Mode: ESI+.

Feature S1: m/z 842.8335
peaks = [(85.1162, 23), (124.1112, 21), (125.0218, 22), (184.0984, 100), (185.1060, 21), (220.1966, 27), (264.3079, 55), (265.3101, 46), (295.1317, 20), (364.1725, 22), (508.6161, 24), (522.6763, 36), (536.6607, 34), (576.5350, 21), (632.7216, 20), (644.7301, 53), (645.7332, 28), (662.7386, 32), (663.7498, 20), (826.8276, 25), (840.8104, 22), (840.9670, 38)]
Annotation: By mass alone: 124.1112 C8H14N+. RT 741 s.

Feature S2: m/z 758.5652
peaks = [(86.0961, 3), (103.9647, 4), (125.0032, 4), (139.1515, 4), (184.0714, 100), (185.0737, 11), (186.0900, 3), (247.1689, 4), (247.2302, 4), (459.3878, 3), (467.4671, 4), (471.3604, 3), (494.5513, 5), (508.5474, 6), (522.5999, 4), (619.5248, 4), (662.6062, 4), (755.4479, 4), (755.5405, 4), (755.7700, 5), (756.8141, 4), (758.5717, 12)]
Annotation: Ion formula C42H81NO8P+; adduct and structure open. This scan alone may not settle the call. RT 765 s.

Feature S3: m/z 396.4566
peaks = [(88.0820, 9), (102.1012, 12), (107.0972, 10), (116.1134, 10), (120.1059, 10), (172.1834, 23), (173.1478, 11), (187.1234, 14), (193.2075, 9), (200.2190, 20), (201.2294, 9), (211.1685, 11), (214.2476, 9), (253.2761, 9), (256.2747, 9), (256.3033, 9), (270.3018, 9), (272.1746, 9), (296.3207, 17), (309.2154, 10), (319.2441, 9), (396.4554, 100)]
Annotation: Ion formula probably C27H58N+. Much of the strong signal is not assigned to this ion. RT 693 s.

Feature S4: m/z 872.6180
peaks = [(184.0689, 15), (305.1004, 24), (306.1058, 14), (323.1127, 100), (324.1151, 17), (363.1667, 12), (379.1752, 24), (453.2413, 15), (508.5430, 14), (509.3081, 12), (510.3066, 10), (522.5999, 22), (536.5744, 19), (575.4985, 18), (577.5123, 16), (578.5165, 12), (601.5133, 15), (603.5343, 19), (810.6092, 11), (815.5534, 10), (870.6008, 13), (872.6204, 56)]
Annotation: Ion formula probably C51H87NO8P+. RT 765 s.

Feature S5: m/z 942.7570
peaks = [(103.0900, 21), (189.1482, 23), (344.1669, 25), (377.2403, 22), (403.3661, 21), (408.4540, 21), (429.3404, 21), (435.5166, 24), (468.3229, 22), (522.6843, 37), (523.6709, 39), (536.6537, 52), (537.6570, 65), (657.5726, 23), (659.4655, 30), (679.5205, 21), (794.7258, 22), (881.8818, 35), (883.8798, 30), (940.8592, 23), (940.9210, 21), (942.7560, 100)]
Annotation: Ion formula probably C61H100NO6+. RT 754 s.

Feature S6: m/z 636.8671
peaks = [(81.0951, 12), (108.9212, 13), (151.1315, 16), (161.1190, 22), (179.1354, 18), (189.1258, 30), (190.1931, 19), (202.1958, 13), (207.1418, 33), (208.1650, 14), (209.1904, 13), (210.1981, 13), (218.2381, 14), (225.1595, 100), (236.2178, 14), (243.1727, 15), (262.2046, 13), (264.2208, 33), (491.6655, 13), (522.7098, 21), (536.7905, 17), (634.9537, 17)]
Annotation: Not annotated. RT 707 s.

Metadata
Organism listed for the study: Pseudomonas aeruginosa group
Acquired on: maXis
Sample metadata: material: sputum culture in artificial CF medium; setting: pH 8.5
Dataset: WinCF pH Experiments
